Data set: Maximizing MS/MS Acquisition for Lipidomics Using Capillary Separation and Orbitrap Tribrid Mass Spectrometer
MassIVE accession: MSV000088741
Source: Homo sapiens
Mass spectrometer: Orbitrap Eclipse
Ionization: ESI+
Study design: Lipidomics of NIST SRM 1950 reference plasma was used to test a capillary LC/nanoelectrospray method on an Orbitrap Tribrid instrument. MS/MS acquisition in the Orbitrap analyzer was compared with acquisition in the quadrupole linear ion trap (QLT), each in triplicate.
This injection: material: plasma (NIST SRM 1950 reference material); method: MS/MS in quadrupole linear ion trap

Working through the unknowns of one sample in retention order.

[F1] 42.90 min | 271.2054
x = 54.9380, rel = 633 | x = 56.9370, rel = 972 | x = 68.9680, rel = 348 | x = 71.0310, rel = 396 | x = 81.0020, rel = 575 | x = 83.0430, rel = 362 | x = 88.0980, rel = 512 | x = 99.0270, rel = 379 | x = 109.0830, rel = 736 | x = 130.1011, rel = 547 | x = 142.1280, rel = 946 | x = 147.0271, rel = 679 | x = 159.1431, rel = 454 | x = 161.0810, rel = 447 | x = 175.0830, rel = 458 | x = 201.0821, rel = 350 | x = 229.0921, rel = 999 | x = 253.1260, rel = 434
Not annotated.

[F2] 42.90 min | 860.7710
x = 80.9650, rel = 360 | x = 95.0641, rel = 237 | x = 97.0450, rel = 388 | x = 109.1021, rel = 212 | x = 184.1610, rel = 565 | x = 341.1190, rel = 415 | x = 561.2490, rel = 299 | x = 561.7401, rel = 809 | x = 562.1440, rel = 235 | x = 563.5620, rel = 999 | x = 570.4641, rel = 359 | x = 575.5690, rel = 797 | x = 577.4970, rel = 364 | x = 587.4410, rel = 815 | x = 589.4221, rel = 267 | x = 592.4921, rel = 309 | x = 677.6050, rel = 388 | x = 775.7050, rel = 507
Tentative composition C54H102NO6+.

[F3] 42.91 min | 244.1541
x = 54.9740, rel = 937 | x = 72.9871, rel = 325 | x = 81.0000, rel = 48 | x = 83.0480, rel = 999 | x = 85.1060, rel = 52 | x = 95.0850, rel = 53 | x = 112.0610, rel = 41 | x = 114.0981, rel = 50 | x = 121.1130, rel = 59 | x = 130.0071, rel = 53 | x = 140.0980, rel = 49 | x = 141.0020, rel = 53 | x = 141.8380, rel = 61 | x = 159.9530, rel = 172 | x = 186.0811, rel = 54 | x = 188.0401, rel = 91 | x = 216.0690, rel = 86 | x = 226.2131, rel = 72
Tentative composition C12H22NO4+.

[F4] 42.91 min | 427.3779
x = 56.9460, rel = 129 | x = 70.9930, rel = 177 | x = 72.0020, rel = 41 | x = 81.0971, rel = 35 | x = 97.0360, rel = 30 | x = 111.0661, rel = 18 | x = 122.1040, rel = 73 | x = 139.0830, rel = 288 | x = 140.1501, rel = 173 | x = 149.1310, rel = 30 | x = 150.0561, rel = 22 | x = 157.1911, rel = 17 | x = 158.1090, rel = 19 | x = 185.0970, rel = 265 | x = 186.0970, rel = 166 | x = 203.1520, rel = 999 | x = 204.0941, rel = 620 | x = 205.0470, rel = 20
Composition C26H51O4+; not identified further. A better scan would help confirm this. Some main peaks are unassigned, so the spectrum may be mixed.

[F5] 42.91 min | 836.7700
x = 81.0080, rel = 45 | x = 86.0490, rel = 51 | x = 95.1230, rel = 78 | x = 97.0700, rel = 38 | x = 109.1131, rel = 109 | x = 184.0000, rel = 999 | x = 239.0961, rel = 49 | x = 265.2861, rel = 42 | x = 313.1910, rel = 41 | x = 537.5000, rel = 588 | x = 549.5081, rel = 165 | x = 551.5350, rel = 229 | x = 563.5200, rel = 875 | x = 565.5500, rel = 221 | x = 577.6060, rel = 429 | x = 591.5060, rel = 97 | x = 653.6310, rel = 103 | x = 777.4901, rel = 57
Tentative composition C52H102NO6+.

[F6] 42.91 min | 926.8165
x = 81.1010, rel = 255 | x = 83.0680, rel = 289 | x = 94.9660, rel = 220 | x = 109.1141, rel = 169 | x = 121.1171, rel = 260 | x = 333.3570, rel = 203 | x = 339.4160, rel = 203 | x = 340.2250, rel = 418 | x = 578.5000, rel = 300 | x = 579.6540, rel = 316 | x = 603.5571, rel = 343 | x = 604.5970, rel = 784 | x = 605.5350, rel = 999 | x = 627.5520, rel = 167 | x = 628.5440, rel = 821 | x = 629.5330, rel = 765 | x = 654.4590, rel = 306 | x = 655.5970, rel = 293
Composition C59H108NO6+; not identified further.

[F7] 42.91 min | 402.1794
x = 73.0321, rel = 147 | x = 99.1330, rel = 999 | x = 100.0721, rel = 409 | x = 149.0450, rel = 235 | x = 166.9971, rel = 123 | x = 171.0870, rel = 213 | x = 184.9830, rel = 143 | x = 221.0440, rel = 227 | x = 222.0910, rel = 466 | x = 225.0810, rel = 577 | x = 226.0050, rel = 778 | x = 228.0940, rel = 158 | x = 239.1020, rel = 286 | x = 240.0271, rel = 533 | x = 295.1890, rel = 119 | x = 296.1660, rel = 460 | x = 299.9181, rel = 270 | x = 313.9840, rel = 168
Unassigned.

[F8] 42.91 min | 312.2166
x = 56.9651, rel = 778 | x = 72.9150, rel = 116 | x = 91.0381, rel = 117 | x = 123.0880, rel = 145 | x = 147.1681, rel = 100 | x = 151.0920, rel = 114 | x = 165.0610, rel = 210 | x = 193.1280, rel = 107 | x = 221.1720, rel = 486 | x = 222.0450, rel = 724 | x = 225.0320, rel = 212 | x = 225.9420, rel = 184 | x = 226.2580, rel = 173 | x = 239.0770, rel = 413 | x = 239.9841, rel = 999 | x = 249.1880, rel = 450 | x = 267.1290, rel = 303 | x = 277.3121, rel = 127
No annotation.

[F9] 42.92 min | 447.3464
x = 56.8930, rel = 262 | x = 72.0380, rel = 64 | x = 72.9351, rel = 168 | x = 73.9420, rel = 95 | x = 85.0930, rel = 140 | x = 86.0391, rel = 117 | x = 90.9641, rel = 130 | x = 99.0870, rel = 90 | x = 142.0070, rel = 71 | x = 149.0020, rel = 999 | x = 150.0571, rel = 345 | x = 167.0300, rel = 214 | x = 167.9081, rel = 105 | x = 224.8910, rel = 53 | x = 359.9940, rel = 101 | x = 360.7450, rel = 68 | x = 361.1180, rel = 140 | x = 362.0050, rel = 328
Tentative composition C28H47O4+. Some main peaks are unassigned, so the spectrum may be mixed.

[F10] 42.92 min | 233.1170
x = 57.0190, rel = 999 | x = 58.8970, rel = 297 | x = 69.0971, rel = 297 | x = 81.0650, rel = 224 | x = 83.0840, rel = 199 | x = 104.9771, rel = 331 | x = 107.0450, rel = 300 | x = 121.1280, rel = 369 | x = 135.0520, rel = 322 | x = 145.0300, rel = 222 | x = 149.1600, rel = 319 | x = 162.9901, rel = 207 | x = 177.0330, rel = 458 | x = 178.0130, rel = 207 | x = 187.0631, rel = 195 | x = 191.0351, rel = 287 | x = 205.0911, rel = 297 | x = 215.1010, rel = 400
No annotation.

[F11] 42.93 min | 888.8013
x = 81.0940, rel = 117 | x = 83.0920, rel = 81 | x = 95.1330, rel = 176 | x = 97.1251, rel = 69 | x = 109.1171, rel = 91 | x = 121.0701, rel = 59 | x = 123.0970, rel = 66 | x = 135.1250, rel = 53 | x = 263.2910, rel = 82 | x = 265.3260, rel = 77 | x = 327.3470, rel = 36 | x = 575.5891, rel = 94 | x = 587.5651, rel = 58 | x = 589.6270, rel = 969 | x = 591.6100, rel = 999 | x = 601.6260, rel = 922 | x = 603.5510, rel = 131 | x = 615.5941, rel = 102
Tentative composition C56H106NO6+. Likely class: Glycerolipids. Confidence 0.81.
Fragment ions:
- 589.6270 = C41H81O+
- 601.6260 = C42H81O+
- 615.5941 = C41H77NO2+•

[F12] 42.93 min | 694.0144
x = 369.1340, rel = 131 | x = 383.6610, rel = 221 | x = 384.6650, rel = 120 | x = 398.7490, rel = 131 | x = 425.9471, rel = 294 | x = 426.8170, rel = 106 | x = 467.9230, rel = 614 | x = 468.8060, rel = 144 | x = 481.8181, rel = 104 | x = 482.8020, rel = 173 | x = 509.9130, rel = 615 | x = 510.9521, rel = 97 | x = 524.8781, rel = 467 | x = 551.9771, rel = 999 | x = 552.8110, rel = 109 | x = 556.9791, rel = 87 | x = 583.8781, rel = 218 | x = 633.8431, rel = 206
Likely inorganic or metal-containing ion. Confidence 0.65.

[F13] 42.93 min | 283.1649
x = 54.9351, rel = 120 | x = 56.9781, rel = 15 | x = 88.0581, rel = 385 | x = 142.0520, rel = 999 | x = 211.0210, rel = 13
Tentative composition C14H23N2O4+. A better scan would help confirm this. Confidence 0.71.
Fragment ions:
- 142.0520 = C9H6N2+•
Possible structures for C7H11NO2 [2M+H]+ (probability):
- 0.24 1-morpholin-4-ylprop-2-en-1-one, C=CC(=O)N1CCOCC1
- 0.76 not listed

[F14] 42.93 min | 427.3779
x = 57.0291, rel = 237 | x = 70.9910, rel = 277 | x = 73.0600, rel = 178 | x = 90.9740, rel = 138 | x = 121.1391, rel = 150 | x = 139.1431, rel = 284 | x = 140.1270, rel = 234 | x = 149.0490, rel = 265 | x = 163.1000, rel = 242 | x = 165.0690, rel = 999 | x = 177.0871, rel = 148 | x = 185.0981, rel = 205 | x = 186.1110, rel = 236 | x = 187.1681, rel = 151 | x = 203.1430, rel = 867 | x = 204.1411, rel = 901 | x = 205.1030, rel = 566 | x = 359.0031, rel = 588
Tentative composition C26H51O4+. Some main peaks are unassigned, so the spectrum may be mixed.

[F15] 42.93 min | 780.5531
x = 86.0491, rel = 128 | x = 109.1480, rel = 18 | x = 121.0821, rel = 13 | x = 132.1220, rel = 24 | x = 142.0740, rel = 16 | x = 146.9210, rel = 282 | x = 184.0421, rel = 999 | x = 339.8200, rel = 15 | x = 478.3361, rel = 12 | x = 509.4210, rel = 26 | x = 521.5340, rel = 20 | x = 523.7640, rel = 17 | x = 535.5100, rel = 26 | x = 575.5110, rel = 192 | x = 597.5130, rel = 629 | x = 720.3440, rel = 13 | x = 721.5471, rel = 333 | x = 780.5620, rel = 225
Tentative composition C42H80NNaO8P+. Another ion of the same compound would help confirm this.

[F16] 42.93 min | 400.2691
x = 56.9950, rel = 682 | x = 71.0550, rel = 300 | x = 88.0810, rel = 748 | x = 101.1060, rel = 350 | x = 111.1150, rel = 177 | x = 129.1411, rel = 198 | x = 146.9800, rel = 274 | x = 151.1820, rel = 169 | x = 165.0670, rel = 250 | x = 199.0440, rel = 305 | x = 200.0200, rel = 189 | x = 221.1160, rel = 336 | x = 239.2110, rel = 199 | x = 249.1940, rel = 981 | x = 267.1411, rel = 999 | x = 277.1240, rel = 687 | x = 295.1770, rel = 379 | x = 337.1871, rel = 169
Tentative composition C21H38NO6+. Some main peaks are unassigned, so the spectrum may be mixed.

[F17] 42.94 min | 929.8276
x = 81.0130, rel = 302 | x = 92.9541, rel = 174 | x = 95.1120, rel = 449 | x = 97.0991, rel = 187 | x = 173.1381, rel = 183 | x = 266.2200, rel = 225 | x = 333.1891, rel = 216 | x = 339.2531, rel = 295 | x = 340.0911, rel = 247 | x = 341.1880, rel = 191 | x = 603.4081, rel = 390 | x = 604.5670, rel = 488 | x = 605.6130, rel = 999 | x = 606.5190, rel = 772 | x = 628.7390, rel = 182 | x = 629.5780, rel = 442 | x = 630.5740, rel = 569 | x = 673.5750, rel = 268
Composition C58H109N2O6+; not identified further. Another ion of the same compound would help confirm this.

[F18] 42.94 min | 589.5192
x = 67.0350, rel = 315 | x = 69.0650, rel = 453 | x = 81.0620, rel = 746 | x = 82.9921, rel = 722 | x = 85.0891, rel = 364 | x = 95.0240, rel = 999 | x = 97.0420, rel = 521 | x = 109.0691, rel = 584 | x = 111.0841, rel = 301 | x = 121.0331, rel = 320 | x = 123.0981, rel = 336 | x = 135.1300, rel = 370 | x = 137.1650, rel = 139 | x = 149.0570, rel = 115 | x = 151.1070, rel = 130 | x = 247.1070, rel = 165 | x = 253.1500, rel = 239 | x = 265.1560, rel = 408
Tentative composition C38H69O4+. Some main peaks are unassigned, so the spectrum may be mixed.

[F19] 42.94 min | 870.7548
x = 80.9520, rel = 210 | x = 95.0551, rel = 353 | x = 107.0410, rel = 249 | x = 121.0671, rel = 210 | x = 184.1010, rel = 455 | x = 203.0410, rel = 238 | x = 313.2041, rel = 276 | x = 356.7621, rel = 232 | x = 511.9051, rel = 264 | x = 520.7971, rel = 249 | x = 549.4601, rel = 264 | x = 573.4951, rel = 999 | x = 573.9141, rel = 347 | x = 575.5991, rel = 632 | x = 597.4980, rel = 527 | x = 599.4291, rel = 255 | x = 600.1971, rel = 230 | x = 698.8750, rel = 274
Composition C55H100NO6+; not identified further. Some main peaks are unassigned, so the spectrum may be mixed.

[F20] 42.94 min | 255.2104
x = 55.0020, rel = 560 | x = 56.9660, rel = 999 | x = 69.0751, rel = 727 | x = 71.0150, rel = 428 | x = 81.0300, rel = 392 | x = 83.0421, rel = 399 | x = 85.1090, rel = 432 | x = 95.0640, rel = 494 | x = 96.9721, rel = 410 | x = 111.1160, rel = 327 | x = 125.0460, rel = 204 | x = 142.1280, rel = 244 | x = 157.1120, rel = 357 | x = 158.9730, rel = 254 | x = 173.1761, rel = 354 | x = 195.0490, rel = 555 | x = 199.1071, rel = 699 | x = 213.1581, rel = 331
Unknown.

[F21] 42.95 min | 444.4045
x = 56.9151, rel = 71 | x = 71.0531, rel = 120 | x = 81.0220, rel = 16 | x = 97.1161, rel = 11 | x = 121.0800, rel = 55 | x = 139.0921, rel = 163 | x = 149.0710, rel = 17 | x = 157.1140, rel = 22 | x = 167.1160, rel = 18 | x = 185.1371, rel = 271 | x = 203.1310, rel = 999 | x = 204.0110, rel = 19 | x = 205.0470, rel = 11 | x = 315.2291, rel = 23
Composition C26H54NO4+; not identified further. A better scan would help confirm this.

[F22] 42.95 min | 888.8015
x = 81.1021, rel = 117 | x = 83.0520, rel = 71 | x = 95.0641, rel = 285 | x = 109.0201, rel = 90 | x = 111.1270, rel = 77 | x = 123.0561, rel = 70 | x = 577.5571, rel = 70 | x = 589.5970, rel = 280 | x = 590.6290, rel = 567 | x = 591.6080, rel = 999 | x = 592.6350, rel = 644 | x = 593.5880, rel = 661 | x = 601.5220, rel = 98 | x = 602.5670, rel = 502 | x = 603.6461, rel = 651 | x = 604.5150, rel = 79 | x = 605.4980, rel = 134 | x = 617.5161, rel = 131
Composition C56H106NO6+; not identified further.

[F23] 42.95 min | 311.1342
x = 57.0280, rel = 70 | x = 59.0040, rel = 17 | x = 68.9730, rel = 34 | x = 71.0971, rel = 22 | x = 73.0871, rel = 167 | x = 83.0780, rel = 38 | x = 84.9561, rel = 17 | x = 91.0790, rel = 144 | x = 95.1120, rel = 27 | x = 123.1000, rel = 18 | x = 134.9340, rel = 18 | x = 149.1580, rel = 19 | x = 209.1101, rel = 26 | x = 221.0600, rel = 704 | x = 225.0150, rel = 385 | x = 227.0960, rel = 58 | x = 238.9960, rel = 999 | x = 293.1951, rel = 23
Likely siloxane background ion. A better scan would help confirm this. Confidence 0.93.

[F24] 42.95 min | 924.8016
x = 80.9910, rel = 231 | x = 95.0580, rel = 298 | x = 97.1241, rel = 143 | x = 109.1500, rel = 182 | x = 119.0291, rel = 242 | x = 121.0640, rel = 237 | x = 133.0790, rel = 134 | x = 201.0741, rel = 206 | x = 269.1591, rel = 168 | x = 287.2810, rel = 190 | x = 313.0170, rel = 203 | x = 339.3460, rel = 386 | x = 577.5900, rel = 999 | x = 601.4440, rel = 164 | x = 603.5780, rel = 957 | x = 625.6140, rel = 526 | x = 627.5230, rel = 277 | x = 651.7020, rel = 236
Composition C59H106NO6+; not identified further.

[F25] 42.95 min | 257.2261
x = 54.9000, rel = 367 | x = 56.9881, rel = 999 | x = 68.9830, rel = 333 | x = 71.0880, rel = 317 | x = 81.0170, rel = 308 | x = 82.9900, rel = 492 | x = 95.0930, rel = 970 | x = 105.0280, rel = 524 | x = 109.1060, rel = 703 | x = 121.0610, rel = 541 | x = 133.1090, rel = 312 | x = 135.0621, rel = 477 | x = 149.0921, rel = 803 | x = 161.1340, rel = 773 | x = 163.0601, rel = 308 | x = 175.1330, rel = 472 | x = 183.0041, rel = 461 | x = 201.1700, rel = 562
Unknown.
